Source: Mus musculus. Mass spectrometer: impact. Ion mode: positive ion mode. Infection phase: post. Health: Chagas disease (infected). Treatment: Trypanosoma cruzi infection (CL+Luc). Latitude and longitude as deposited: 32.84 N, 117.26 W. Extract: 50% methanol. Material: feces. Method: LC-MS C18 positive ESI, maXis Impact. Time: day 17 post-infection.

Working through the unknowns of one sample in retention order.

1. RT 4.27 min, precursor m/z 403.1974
[273.1718,10] <C14H25O5+>
[331.1763,100]
[332.1799,19]
[345.1907,12]
[403.1967,77] <precursor>
Interpretation: C17H32NaO9+; most likely C17H32O9 as [M+Na]+. No structure assigned. Class: Carboxylic acids and derivatives. (p = 0.82).
Candidates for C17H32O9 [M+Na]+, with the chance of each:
0.21 C=CCOCCOCCOCCOCCOCCOCCOCC(=O)O
0.13 C=COCCOCCOCCOCCOCCOCCOCCC(=O)O
0.04 C=CC(=O)OCCOCCOCCOCCOCCOCCOCCO
0.62 none of these

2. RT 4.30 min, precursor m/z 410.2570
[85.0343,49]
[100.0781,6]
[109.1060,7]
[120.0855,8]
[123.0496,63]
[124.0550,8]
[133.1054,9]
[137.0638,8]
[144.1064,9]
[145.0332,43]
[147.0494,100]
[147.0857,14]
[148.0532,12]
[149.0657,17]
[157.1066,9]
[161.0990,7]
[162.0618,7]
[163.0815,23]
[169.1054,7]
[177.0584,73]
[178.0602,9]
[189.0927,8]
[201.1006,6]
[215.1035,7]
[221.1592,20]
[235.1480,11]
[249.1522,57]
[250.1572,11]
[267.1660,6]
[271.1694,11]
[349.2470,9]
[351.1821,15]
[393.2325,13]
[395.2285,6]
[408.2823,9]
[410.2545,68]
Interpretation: Ion formula probably C22H36NO6+. Much of the strong signal is not assigned to this ion.

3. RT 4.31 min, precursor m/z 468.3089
[86.1037,5]
[110.0764,62]
[111.0771,5]
[147.1206,5]
[156.0820,100] <C11H10N+>
[157.0853,8]
[180.1066,13]
[422.3059,11] <C23H40N3O4+>
[423.3068,6]
[465.2005,5]
[466.1925,5]
[466.2964,5]
[468.3100,72] <precursor>
Interpretation: C24H42N3O6+; most likely C24H41N3O6 as [M+H]+. No structure assigned. This scan alone may not settle the call. (p = 0.74)

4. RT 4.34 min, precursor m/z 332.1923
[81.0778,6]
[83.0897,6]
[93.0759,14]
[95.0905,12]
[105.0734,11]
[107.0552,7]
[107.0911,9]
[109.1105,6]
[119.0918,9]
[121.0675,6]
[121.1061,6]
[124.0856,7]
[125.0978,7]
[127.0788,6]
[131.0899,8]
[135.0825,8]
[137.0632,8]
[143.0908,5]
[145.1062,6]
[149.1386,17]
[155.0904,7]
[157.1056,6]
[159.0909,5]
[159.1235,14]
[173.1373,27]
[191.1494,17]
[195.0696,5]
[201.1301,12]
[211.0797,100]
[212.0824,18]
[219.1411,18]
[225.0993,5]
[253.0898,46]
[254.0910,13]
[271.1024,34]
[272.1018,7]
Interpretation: Ion formula probably C16H30NO4S+. This scan alone may not settle the call. Much of the strong signal is not assigned to this ion.

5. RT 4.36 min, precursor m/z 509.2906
[84.0867,9]
[85.0348,29]
[95.0920,7]
[107.0905,7]
[126.0267,29]
[126.0962,8]
[130.0903,10]
[144.1063,12]
[147.1223,6] <C8H19S+>
[162.1136,7] <C7H16NO3+>
[177.1661,9] <C13H21+>
[180.1051,8] <C7H18NO2S+>
[183.1890,7]
[195.1796,12]
[241.1810,8] <C14H25O3+>
[251.1441,7]
[255.1749,27] <C18H23O+>
[259.1942,27]
[260.1988,7]
[297.2070,15] <C17H29O4+>
[325.1970,6] <C13H29N2O7+>
[330.1778,12] <C16H28NO4S+>
[337.1783,10] <C14H29N2O5S+>
[343.1664,18]
[344.1802,7]
[348.1875,12] <C16H30NO5S+>
[369.1973,6] <C16H33O7S+>
[383.2952,20] <C21H39N2O4+>
[384.2765,89] <C21H38NO5+>
[385.2811,24]
[471.2827,8]
[489.2951,10]
[506.2001,11]
[507.2793,15]
[507.3150,15]
[509.2910,100] <precursor>
Interpretation: C23H45N2O8S+; most likely C23H44N2O8S as [M+H]+. No structure assigned. Class: Fatty Acyls. (p = 0.90).
Candidates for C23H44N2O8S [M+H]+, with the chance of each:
0.22 C[N+](C)(C)CC(CC(=O)[O-])OC(=O)CCCCCCCCCCCCC(=O)NCCS(=O)(=O)O (in silico)
0.78 none of these

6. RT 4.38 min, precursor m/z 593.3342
[343.1684,100]
[344.1747,64]
[345.1786,13]
[466.2359,6] <C26H32N3O5+>
[467.2425,6] <C28H35O6+>
[468.2510,12] <C26H34N3O5+>
[469.2574,10] <C28H37O6+>
[470.2636,4]
[591.3194,18]
[593.3346,19] <precursor>
Interpretation: C33H45N4O6+; most likely C33H44N4O6 as [M+H]+. No structure assigned. Class: Tetrapyrroles and derivatives. (p = 0.88).
Candidates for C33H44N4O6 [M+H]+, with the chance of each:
0.12 CCC1=C(C)C(=O)NC1CC1=NC(=Cc2[nH]c(CC3NC(=O)C(CC)C3C)c(C)c2CCC(=O)O)C(CCC(=O)O)=C1C (in silico)
0.04 CCC=C(C)C(Cc1[nH]c(C=C2N=C(CC3NC(=O)C(C)=C3CC)C(C)=C2CCC(=O)O)c(CCC(=O)O)c1C)NC=O
0.84 none of these

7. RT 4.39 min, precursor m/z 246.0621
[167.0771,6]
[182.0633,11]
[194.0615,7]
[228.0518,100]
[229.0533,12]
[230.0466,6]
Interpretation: Ion formula probably C13H12NO2S+. This scan alone may not settle the call.

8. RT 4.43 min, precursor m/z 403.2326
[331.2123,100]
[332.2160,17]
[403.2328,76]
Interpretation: C18H36NaO8+; most likely C18H36O8 as [M+Na]+. No structure assigned. (p = 0.85).
Candidates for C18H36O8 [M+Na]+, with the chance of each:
0.30 CC(O)COC(C)COC(C)COC(C)COC(C)COCCC(=O)O
0.12 CCC(C)COCCOCCOCCOCCOCCOCCC(=O)O
0.03 CC(O)COC(C)COC(C)COC(C)COC(C)COC(C)C(=O)O (in silico)
0.55 none of these

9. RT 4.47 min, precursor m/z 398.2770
[131.0758,13]
[331.2134,100] <C17H31O6+>
[346.0895,6]
[396.2544,5]
Interpretation: C18H40NO8+; most likely C18H36O8 as [M+NH4]+. No structure assigned. This ion alone may not settle the call. (p = 0.76)

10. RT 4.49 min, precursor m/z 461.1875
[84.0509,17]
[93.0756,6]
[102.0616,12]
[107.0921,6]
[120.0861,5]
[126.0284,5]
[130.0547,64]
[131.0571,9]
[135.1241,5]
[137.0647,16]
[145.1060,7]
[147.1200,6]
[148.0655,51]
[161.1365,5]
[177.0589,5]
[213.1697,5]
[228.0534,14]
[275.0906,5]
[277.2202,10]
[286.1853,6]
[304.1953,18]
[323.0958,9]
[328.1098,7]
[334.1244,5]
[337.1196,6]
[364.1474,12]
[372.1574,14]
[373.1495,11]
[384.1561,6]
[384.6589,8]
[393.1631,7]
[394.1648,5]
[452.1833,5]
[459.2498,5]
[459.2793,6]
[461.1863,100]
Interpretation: Candidate ion formulas, none certain: C22H29N4O5S+ (score 0.09, explains 82%).

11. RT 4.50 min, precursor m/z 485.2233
[86.1041,12]
[110.0761,14]
[119.0916,15]
[120.0856,14]
[121.0715,11]
[133.1043,11] <C7H17S+>
[137.1031,11]
[143.0910,16] <C8H15S+>
[145.1062,23] <C8H17S+>
[147.0847,10] <C7H15OS+>
[147.1197,10] <C8H19S+>
[155.0910,11] <C9H15S+>
[156.0820,21]
[157.1082,12]
[173.1021,26] <C9H17OS+>
[183.1221,19] <C11H19S+>
[185.1376,13] <C11H21S+>
[199.1532,15] <C12H23S+>
[209.1363,90] <C13H21S+>
[210.1439,29]
[211.1542,13] <C13H23S+>
[223.1520,11] <C14H23S+>
[227.1465,35]
[233.1670,15]
[241.1638,13] <C14H25OS+>
[245.1600,15] <C13H25O2S+>
[311.2039,39]
[333.2250,32] <C21H33OS+>
[351.1898,19]
[351.2357,51] <C21H35O2S+>
[352.2427,15]
[359.1645,12]
[369.1999,12] <C16H33O7S+>
[369.2446,100] <C21H37O3S+>
[370.2491,33]
[387.2573,15] <C24H35O4+>
Interpretation: Composition C24H37O8S+; not identified further. Class: Steroids and steroid derivatives. This scan alone may not settle the call. (p = 0.95)

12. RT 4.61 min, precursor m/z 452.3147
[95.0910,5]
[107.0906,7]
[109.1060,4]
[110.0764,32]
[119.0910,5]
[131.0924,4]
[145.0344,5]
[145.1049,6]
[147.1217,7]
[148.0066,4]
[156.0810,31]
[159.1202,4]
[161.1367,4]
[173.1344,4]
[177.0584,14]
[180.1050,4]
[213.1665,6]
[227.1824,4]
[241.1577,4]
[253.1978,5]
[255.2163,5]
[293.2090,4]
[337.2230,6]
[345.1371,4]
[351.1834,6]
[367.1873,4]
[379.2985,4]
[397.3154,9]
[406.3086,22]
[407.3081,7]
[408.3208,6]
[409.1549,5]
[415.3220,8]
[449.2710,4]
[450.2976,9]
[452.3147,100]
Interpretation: Ion formula probably C24H42N3O5+. This scan alone may not settle the call.

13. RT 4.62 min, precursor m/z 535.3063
[85.0345,9]
[93.0747,3]
[107.0915,3]
[121.1070,8]
[126.0268,27]
[133.1062,5] <C7H17S+>
[135.1231,5]
[137.1010,5]
[144.1068,11]
[147.1227,4]
[148.0084,6] <C4H6NO3S+>
[149.1023,3]
[151.1165,3]
[162.1183,4]
[203.1849,4] <C12H27S+>
[213.1682,4] <C13H25S+>
[231.1775,6]
[249.1889,27] <C13H29O2S+>
[250.1922,5]
[351.2213,7]
[356.1906,3] <C18H30NO4S+>
[374.2023,4] <C18H32NO5S+>
[409.3095,13]
[410.2929,66]
[411.2970,19]
[412.3007,3]
[463.2902,4] <C22H43N2O6S+>
[533.3484,7]
[535.3081,100] <precursor>
Interpretation: Ion formula probably C25H47N2O8S+. (p = 0.64).
Candidates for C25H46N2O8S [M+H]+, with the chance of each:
0.22 C[N+](C)(C)CC(CC(=O)[O-])OC(=O)CCCCCCCC=CCCCCCC(=O)NCCS(=O)(=O)O (in silico)
0.78 none of these

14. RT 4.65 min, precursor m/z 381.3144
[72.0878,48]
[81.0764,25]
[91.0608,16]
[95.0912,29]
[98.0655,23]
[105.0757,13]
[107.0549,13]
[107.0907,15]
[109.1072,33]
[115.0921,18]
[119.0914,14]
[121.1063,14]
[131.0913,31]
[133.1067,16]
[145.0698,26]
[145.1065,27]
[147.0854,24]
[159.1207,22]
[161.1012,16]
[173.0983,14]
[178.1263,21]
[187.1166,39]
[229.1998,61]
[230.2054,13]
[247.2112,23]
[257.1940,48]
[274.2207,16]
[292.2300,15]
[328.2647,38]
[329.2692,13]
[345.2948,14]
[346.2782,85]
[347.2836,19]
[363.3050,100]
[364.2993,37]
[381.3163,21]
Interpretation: Ion formula probably C22H41N2O3+. This scan alone may not settle the call. Much of the strong signal is not assigned to this ion.

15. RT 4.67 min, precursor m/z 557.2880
[116.0771,8]
[126.0285,9]
[133.1055,5] <C7H17S+>
[137.0609,8] <C8H9O2+>
[144.1064,7]
[148.0096,100]
[150.0048,6] <C3H4NO6+>
[150.0628,5]
[159.1231,7]
[171.1226,5] <C10H19S+>
[177.0603,14] <C7H13O3S+>
[192.1072,24] <C8H18NO2S+>
[227.1053,7]
[288.1994,15]
[305.1868,11]
[313.1560,6] <C13H26N2NaO3S+>
[337.2579,5]
[372.2168,10]
[373.2045,24]
[396.1851,16] <C18H31NNaO5S+>
[397.1860,8]
[428.2076,12]
[432.2761,6]
[445.2222,6]
[456.3190,6]
[457.3269,20]
[498.2173,25] <C22H37NNaO8S+>
[499.2146,7] <C21H36N2NaO8S+>
[500.2177,9]
[502.3282,5]
[518.2330,5]
[536.2382,15]
[537.2385,7]
[554.2505,63]
[555.2475,51]
[557.2896,94] <precursor>
Interpretation: C25H46N2NaO8S+; most likely C25H46N2O8S as [M+Na]+. No structure assigned. This ion alone may not settle the call. (p = 0.72)

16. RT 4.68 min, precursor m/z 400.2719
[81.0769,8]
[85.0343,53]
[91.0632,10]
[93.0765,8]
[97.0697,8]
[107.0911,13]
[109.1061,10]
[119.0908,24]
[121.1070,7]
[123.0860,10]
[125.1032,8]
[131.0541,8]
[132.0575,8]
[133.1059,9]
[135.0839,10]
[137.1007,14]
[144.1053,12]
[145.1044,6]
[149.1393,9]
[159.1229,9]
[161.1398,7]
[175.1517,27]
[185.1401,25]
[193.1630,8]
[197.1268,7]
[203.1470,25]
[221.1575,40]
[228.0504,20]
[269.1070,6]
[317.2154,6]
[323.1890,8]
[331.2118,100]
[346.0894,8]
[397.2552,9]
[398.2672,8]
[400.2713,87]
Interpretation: Composition C21H38NO6+; not identified further.
